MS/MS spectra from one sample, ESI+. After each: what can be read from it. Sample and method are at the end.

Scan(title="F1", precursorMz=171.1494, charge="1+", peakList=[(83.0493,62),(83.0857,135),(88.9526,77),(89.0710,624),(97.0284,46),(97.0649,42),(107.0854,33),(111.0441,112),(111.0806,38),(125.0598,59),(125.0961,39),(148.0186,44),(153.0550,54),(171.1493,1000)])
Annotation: Low-mass fragments fit 125.0961 C8H13O+, 111.0806 C7H11O+, 97.0649 C6H9O+, 89.0710 C3H9N2O+, 83.0857 C6H11+, 83.0493 C5H7O+. RT 1.2 min.

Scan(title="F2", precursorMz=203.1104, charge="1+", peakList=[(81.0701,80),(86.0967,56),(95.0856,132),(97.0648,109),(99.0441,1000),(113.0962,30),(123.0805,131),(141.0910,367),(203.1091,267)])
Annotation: Low-mass fragments fit 141.0910 C8H13O2+, 99.0441 C5H7O2+, 97.0648 C6H9O+, 95.0856 C7H11+, 81.0701 C6H9+. RT 1.1 min.

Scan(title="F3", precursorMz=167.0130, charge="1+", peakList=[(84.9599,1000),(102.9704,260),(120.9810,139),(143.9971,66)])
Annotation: Likely inorganic or metal-containing ion. RT 0.5 min.

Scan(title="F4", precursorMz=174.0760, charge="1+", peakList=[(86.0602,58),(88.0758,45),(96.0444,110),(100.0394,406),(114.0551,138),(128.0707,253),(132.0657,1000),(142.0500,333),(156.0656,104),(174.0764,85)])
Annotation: Low-mass fragments fit 156.0656 C7H10NO3+, 142.0500 C6H8NO3+, 132.0657 C5H10NO3+, 128.0707 C6H10NO2+, 114.0551 C5H8NO2+, 100.0394 C4H6NO2+, 96.0444 C5H6NO+, 86.0602 C4H8NO+. RT 1.3 min.

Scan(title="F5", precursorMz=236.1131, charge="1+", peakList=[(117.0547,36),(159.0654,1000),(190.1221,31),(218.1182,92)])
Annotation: Low-mass fragments fit 159.0654 C7H11O4+. RT 1.4 min.

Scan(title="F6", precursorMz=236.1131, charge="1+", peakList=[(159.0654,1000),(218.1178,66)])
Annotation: Low-mass fragments fit 159.0654 C7H11O4+. RT 1.3 min.

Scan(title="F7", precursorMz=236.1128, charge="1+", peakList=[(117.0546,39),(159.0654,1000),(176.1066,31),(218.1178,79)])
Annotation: Low-mass fragments fit 159.0654 C7H11O4+. RT 1.1 min.

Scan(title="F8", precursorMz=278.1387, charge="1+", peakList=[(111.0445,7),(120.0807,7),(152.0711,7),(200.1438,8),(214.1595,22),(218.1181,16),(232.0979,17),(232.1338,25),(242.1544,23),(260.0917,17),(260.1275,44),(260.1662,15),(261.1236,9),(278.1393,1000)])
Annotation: Low-mass fragments fit 152.0711 C8H10NO2+, 120.0807 C8H10N+, 111.0445 C6H7O2+. Commonly read as 120.0807 (phenylalanine immonium), though other structures fit. RT 1.2 min.

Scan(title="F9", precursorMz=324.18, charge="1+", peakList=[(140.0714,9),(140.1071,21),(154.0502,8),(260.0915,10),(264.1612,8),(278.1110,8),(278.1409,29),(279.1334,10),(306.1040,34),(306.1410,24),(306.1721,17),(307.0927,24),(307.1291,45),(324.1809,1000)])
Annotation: Low-mass fragments fit 154.0502 C7H8NO3+, 140.1071 C8H14NO+, 140.0714 C7H10NO2+. RT 1.3 min.

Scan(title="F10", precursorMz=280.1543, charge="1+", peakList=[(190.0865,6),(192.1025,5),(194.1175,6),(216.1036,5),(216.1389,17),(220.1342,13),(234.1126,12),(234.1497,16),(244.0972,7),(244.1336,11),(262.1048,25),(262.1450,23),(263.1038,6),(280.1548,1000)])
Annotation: Unknown. RT 1.3 min.

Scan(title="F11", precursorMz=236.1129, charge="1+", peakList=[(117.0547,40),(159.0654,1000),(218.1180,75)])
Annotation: Low-mass fragments fit 159.0654 C7H11O4+. RT 1.2 min.

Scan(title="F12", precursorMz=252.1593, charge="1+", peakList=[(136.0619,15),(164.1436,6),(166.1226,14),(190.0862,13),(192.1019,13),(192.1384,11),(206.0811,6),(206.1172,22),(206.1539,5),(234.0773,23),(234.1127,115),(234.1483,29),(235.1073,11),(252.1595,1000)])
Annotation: Low-mass fragments fit 166.1226 C10H16NO+, 164.1436 C11H18N+. RT 1.4 min.

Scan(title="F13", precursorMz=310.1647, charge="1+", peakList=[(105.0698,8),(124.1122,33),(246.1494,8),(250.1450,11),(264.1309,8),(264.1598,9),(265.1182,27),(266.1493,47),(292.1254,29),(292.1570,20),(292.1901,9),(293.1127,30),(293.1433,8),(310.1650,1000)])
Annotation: Low-mass fragments fit 124.1122 C8H14N+, 105.0698 C8H9+. RT 1.3 min.

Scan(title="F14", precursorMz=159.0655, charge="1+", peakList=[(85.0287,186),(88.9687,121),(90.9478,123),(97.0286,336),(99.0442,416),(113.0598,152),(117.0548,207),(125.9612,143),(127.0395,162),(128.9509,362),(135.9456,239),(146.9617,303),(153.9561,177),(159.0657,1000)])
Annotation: Low-mass fragments fit 127.0395 C6H7O3+, 117.0548 C5H9O3+, 113.0598 C6H9O2+, 99.0442 C5H7O2+, 97.0286 C5H5O2+, 85.0287 C4H5O2+. RT 1.0 min.

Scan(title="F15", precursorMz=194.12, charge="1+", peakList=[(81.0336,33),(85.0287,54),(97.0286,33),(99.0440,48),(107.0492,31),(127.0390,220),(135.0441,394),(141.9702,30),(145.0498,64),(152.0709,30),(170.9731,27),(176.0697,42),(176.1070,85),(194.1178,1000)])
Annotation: Not annotated. RT 1.1 min.

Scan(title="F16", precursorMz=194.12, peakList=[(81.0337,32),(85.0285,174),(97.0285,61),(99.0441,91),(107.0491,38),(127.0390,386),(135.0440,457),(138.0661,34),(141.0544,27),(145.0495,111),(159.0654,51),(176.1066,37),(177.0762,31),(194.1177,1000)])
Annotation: No annotation. RT 1.0 min.

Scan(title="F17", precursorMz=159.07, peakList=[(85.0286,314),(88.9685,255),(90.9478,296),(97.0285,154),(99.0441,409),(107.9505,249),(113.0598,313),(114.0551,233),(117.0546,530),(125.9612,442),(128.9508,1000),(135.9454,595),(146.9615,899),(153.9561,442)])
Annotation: Likely inorganic or metal-containing ion. A better scan would help confirm this. RT 1.2 min.

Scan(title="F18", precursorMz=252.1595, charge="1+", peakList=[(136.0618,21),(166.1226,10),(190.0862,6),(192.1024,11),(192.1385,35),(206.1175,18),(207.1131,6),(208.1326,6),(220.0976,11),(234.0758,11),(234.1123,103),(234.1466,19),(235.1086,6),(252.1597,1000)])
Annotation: Low-mass fragments fit 166.1226 C10H16NO+. RT 1.3 min.

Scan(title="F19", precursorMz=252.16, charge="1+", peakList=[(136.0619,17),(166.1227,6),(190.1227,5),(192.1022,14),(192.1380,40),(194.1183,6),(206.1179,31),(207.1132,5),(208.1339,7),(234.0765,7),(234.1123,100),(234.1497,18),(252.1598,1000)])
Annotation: Low-mass fragments fit 166.1227 C10H16NO+. RT 1.2 min.

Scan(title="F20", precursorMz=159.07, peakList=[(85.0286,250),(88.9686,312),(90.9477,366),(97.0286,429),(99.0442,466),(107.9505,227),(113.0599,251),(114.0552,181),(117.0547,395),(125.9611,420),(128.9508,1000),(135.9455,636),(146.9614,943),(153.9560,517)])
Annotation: Likely inorganic or metal-containing ion. A better scan would help confirm this. RT 1.3 min.

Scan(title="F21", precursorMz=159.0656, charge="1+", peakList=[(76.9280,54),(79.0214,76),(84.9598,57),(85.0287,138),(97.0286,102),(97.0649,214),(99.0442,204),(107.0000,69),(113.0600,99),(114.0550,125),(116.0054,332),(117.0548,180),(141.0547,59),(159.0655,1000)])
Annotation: Low-mass fragments fit 141.0547 C7H9O3+, 117.0548 C5H9O3+, 114.0550 C5H8NO2+, 113.0600 C6H9O2+, 99.0442 C5H7O2+, 97.0649 C6H9O+, 97.0286 C5H5O2+, 85.0287 C4H5O2+. RT 0.7 min.

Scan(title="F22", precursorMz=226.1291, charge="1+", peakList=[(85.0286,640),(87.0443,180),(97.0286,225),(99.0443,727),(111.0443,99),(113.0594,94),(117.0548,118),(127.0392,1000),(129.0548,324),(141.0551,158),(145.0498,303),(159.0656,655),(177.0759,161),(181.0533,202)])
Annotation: No confident match or formula. RT 0.9 min.

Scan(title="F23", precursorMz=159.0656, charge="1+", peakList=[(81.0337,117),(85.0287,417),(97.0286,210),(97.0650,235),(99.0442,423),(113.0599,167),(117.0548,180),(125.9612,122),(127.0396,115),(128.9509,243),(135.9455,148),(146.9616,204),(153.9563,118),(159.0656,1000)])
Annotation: Low-mass fragments fit 127.0396 C6H7O3+, 117.0548 C5H9O3+, 113.0599 C6H9O2+, 99.0442 C5H7O2+, 97.0650 C6H9O+, 97.0286 C5H5O2+, 85.0287 C4H5O2+, 81.0337 C5H5O+. RT 0.9 min.

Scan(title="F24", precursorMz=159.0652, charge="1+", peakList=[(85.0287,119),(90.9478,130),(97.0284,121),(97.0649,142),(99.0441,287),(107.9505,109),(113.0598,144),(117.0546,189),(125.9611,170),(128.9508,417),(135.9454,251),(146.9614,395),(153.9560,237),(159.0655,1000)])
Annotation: Low-mass fragments fit 117.0546 C5H9O3+, 113.0598 C6H9O2+, 99.0441 C5H7O2+, 97.0649 C6H9O+, 97.0284 C5H5O2+, 85.0287 C4H5O2+. RT 1.1 min.

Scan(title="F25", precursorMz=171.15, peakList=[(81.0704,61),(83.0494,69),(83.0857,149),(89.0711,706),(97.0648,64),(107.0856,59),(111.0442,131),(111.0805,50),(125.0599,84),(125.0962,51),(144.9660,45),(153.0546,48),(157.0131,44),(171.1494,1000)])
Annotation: Low-mass fragments fit 125.0962 C8H13O+, 111.0805 C7H11O+, 97.0648 C6H9O+, 89.0711 C3H9N2O+, 83.0857 C6H11+, 83.0494 C5H7O+, 81.0704 C6H9+. RT 0.8 min.

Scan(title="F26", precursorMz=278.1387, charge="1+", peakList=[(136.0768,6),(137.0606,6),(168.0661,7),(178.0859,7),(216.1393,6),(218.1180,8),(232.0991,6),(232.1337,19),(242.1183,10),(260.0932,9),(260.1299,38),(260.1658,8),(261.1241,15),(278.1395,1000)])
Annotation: Low-mass fragments fit 168.0661 C8H10NO3+. RT 1.1 min.

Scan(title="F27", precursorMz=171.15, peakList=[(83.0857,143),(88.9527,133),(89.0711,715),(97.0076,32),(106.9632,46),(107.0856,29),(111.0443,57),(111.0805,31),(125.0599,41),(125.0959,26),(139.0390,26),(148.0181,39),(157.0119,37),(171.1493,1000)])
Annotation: Low-mass fragments fit 89.0711 C3H9N2O+, 83.0857 C6H11+. RT 0.7 min.

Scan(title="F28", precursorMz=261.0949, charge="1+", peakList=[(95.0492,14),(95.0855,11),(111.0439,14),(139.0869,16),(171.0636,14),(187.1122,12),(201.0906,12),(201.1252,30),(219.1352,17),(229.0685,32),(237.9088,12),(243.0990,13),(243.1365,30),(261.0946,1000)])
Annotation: Low-mass fragments fit 139.0869 C7H11N2O+, 111.0439 C6H7O2+, 95.0855 C7H11+, 95.0492 C6H7O+. RT 0.9 min.

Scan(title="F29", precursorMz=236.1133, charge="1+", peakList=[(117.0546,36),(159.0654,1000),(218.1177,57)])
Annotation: Low-mass fragments fit 159.0654 C7H11O4+. RT 1.0 min.

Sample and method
Source given for the study: environmental samples
Instrument: Q Exactive
Setting: coral reef, Moorea
Extract: solid-phase extraction (PPL)
Material: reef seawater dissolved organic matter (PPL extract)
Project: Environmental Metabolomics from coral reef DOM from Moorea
